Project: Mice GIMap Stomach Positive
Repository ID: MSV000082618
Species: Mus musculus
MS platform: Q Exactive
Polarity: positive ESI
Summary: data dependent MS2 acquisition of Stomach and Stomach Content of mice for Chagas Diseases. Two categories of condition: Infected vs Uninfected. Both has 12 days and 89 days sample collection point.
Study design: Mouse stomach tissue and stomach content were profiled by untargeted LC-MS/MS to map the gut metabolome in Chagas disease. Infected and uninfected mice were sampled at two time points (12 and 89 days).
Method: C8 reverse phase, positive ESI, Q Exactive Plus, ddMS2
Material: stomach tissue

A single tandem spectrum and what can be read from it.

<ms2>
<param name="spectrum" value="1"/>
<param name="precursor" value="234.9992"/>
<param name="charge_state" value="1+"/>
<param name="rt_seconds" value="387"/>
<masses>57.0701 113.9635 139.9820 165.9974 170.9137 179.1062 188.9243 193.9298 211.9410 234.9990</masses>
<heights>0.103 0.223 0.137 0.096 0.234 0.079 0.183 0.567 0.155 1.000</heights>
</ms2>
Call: Ion formula probably C10H7N2OS2+. A better scan would help confirm this. Much of the strong signal is not assigned to this ion.
